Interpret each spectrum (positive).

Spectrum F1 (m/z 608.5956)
mz: 608.597; relInt: 17; annotation: C39H78NO3+ (precursor) / mz: 590.586; relInt: 100; annotation: C39H76NO2+ (loss of H2O) / mz: 572.576; relInt: 11; annotation: C39H74NO+ (loss of 2 H2O) / mz: 250.251; relInt: 19 / mz: 236.237; relInt: 24; annotation: C16H30N+
-> A weak lead: Cer 39:1;O2, C39H77NO3, [M+H]+. Confidence 0.62. Observed at 8.3 min.

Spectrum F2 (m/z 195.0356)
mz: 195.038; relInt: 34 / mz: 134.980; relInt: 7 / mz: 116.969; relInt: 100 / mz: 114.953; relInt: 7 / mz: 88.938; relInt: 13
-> Reads as inorganic or metal-containing ion. Confidence 0.80. Observed at 8.7 min.

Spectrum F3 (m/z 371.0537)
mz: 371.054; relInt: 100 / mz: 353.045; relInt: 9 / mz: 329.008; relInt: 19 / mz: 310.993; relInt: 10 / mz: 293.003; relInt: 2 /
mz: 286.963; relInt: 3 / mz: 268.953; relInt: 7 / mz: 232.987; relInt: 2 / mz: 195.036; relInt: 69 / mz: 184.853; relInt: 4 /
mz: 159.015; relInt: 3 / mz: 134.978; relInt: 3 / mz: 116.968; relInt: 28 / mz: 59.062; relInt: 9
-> Reads as metal adduct ion. Confidence 0.78. Observed at 8.7 min.

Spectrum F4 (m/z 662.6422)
mz: 662.641; relInt: 24; annotation: C43H84NO3+ (precursor) / mz: 658.600; relInt: 3 / mz: 644.631; relInt: 100; annotation: C43H82NO2+ (loss of H2O) / mz: 626.622; relInt: 8; annotation: C43H80NO+ (loss of 2 H2O) / mz: 296.297; relInt: 4 /
mz: 278.284; relInt: 26; annotation: C19H36N+ / mz: 264.270; relInt: 14; annotation: C18H34N+
-> A weak lead: Cer 43:2;O2, C43H83NO3, [M+H]+. Confidence 0.59. Observed at 8.7 min.

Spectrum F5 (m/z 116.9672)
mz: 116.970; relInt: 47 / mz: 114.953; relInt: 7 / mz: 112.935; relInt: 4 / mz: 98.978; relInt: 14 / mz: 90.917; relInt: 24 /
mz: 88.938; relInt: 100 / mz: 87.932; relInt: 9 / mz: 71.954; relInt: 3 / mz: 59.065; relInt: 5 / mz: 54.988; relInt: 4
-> Reads as inorganic or metal-containing ion. Confidence 0.80. Observed at 8.7 min.

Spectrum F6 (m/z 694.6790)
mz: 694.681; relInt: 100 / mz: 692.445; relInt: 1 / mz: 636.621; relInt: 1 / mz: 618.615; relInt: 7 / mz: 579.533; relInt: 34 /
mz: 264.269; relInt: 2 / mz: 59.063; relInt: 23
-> Reads as inorganic or metal-containing ion. Confidence 0.80. Observed at 8.7 min.

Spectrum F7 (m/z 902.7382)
mz: 885.713; relInt: 21; annotation: C55H97O8+ (loss of NH3) / mz: 867.710; relInt: 5; annotation: C55H95O7+ (loss of H2O + NH3) / mz: 843.625; relInt: 16 / mz: 740.710; relInt: 5 / mz: 629.473; relInt: 100 /
mz: 605.476; relInt: 54; annotation: C37H65O6+ / mz: 603.533; relInt: 5; annotation: C39H71O4+ / mz: 575.501; relInt: 46; annotation: C37H67O4+ / mz: 293.211; relInt: 20; annotation: C18H29O3+ / mz: 253.091; relInt: 8; annotation: C9H17O8+ /
mz: 184.073; relInt: 9
-> Composition C55H100NO8+; not identified further. Likely class: Glycerolipids. Confidence 0.99. Observed at 8.8 min.

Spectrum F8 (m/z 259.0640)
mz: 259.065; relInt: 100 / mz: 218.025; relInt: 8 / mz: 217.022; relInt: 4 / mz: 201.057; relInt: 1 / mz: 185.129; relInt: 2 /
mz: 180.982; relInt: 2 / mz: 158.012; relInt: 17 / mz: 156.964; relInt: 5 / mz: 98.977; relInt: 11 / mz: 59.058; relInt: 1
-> Probably not a sample metabolite as such: iron adduct ion, FeC13H17NO+. Confidence 0.67. Observed at 8.8 min.

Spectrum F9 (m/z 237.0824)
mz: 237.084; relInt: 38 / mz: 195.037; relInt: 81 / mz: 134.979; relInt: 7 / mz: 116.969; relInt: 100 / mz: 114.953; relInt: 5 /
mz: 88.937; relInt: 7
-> Probably not a sample metabolite as such: calcium adduct ion, CaC8H21O3S+. Confidence 0.93. Observed at 8.9 min.

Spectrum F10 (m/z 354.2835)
mz: 354.283; relInt: 100; annotation: C17H40NO6+ (precursor) / mz: 337.252; relInt: 5 / mz: 337.219; relInt: 3 / mz: 319.266; relInt: 6 / mz: 294.028; relInt: 3 /
mz: 294.007; relInt: 5 / mz: 233.998; relInt: 19 / mz: 195.038; relInt: 7 / mz: 175.133; relInt: 38; annotation: C9H19O3+ / mz: 163.137; relInt: 9 /
mz: 119.072; relInt: 3 / mz: 107.969; relInt: 3 / mz: 107.071; relInt: 4; annotation: C4H11O3+ / mz: 103.076; relInt: 57; annotation: C5H11O2+ / mz: 89.061; relInt: 5 /
mz: 87.045; relInt: 16; annotation: C4H7O2+ / mz: 59.051; relInt: 19 / mz: 57.073; relInt: 5 / mz: 55.056; relInt: 3
-> C17H40NO6+; most likely C17H36O6 as [M+NH4]+. No structure assigned. A better scan would help confirm this. Confidence 0.80. Observed at 8.9 min.
Chance of each structure for C17H36O6 [M+NH4]+: 0.15 CCCCOCCOCCOCOCCOCCOCCCC; 0.85 not listed

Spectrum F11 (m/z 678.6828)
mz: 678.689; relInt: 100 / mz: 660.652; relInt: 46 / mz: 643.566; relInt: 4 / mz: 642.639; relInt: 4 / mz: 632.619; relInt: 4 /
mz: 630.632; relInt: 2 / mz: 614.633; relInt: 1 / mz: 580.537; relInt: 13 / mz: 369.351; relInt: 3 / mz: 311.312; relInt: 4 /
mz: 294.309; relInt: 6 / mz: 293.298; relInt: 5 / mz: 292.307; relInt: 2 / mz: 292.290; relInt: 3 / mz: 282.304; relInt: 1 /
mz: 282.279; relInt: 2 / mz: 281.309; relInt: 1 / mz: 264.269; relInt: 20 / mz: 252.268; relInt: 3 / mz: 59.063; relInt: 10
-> Reads as inorganic or metal-containing ion. A better scan would help confirm this. Confidence 0.78. Observed at 8.9 min.

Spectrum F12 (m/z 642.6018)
mz: 642.603; relInt: 11; annotation: C39H80NO5+ (precursor) / mz: 607.563; relInt: 100; annotation: C39H75O4+ (loss of H2O + NH3) / mz: 341.304; relInt: 21; annotation: C21H41O3+
-> Best ion formula, uncertain: C39H80NO5+. Observed at 9.0 min.

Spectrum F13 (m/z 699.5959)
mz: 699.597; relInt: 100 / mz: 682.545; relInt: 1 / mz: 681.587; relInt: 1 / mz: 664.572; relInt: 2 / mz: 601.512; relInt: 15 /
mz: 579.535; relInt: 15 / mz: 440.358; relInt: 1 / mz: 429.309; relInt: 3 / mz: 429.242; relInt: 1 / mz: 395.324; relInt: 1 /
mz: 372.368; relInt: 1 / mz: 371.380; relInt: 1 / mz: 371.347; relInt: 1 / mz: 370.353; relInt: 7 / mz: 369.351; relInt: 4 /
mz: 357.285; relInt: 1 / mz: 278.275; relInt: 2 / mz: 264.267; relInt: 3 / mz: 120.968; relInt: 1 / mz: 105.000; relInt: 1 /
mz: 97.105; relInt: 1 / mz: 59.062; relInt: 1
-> Reads as inorganic or metal-containing ion. Confidence 0.80. Observed at 9.1 min.

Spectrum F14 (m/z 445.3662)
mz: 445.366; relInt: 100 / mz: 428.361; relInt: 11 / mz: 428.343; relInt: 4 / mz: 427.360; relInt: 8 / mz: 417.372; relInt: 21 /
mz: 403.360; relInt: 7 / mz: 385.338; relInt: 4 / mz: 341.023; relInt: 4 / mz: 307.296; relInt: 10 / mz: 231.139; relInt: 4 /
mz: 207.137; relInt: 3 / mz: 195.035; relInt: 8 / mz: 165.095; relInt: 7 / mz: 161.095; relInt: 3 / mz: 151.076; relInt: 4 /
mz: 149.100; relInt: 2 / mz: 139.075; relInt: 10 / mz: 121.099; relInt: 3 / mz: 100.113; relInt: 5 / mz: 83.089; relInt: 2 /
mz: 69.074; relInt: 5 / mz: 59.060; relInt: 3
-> Best ion formula, uncertain: C29H49O3+. Observed at 9.2 min.

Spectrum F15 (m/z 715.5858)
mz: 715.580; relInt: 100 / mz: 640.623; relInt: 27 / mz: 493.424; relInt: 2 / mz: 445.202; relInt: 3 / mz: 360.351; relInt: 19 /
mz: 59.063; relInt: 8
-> Best ion formula, uncertain: C43H80NaO6+. Another ion of the same compound would help confirm this. Observed at 9.2 min.

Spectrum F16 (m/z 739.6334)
mz: 739.630; relInt: 100; annotation: C47H83N2O4+ (precursor) / mz: 722.651; relInt: 1 / mz: 721.638; relInt: 1 / mz: 704.594; relInt: 1; annotation: C47H78NO3+ (loss of H2O + NH3) / mz: 681.647; relInt: 1 /
mz: 681.614; relInt: 6; annotation: C46H81O3+ (loss of CH2N2O) / mz: 680.620; relInt: 16; annotation: C45H80N2O2+• / mz: 522.451; relInt: 12; annotation: C32H60NO4+ / mz: 521.450; relInt: 8; annotation: C35H57N2O+ / mz: 520.467; relInt: 1 /
mz: 520.444; relInt: 3 / mz: 519.436; relInt: 1 / mz: 442.389; relInt: 4; annotation: C26H52NO4+ / mz: 441.383; relInt: 6; annotation: C29H49N2O+ / mz: 440.381; relInt: 5 /
mz: 439.378; relInt: 2; annotation: C27H51O4+ / mz: 184.179; relInt: 1 / mz: 80.949; relInt: 1 / mz: 59.063; relInt: 5
-> Best ion formula, uncertain: C47H83N2O4+. Another ion of the same compound would help confirm this. Confidence 0.57. Observed at 9.3 min.

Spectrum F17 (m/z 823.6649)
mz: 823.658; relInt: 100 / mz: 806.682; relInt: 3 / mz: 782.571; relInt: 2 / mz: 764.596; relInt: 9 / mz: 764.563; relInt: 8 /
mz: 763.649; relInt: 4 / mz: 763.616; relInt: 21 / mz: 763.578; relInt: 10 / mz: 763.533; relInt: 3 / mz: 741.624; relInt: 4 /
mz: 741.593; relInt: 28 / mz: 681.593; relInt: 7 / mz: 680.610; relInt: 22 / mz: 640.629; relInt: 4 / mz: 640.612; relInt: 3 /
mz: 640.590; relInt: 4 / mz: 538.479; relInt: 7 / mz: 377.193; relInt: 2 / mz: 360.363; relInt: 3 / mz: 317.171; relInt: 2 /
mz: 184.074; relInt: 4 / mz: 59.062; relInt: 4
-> Best ion formula, uncertain: C52H88NO6+. What was isolated is the M+1 isotope of that ion. Confidence 0.64. Observed at 9.3 min.

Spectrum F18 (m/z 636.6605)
mz: 636.662; relInt: 100; annotation: C42H86NO2+ (precursor) / mz: 618.651; relInt: 36; annotation: C42H84NO+ (loss of H2O) / mz: 368.388; relInt: 8; annotation: C24H50NO+ / mz: 296.331; relInt: 2; annotation: C20H42N+ / mz: 286.312; relInt: 4; annotation: C18H40NO+ /
mz: 268.299; relInt: 23; annotation: C18H38N+
-> Tentatively N-[(2S,3R)-3-hydroxyoctadecan-2-yl]tetracosanamide, CCCCCCCCCCCCCCCCCCCCCCCC(=O)NC(C)C(O)CCCCCCCCCCCCCCC or a related isomer (C42H85NO2, [M+H]+). Confidence 0.53. Observed at 9.3 min.
Chance of each structure for C42H85NO2 [M+H]+: 0.53 N-[(2S,3R)-3-hydroxyoctadecan-2-yl]tetracosanamide, CCCCCCCCCCCCCCCCCCCCCCCC(=O)NC(C)C(O)CCCCCCCCCCCCCCC; 0.05 N-(1-hydroxyoctadecan-2-yl)tetracosanamide, CCCCCCCCCCCCCCCCCCCCCCCC(=O)NC(CO)CCCCCCCCCCCCCCCC; 0.42 not listed

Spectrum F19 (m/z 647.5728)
mz: 647.573; relInt: 100; annotation: C45H75O2+ (precursor) / mz: 645.519; relInt: 1 / mz: 645.488; relInt: 1 / mz: 629.588; relInt: 1 / mz: 591.403; relInt: 1 /
mz: 549.458; relInt: 1 / mz: 535.464; relInt: 1 / mz: 477.457; relInt: 1 / mz: 385.304; relInt: 1 / mz: 373.317; relInt: 1 /
mz: 371.297; relInt: 1 / mz: 369.352; relInt: 20; annotation: C27H45+ / mz: 367.336; relInt: 2; annotation: C27H43+ / mz: 359.305; relInt: 2 / mz: 345.277; relInt: 1 /
mz: 279.232; relInt: 7; annotation: C18H31O2+ / mz: 243.216; relInt: 1 / mz: 175.145; relInt: 1 / mz: 161.136; relInt: 1 / mz: 147.117; relInt: 1; annotation: C11H15+ /
mz: 133.101; relInt: 1; annotation: C10H13+ / mz: 121.104; relInt: 1
-> C45H75O2+; most likely C45H74O2 as [M+H]+. No structure assigned. Likely class: Steroids and steroid derivatives. Confidence 0.76. Observed at 9.3 min.

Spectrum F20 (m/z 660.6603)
mz: 660.663; relInt: 70; annotation: C44H86NO2+ (precursor) / mz: 642.632; relInt: 100; annotation: C44H82O2+• / mz: 362.356; relInt: 3 / mz: 361.355; relInt: 6 / mz: 360.354; relInt: 4 /
mz: 292.303; relInt: 13 / mz: 264.269; relInt: 11; annotation: C18H34N+
-> A weak lead: Cer 44:1;O2, C44H87NO3, [M+H-H2O]+. Confidence 0.52. Observed at 9.3 min.

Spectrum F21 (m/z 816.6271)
mz: 758.570; relInt: 8 / mz: 757.609; relInt: 8 / mz: 756.603; relInt: 100; annotation: C45H84NNaO4P+ (loss of C2H4O2) / mz: 696.587; relInt: 24 / mz: 337.243; relInt: 9 /
mz: 184.074; relInt: 23
-> Best ion formula, uncertain: C47H88NNaO6P+. Another ion of the same compound would help confirm this. Confidence 0.62. Observed at 9.4 min.

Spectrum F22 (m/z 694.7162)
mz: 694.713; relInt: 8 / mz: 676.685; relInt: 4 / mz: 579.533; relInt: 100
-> Reads as inorganic or metal-containing ion. Confidence 0.80. Observed at 9.5 min.

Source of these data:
Organism or sample type: Homo sapiens
Study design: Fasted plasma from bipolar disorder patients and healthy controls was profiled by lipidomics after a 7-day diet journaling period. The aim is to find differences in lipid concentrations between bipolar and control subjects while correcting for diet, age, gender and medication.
Sample metadata: method: positive mode QTOF; material: fasted plasma; clinical group: healthy control
Project: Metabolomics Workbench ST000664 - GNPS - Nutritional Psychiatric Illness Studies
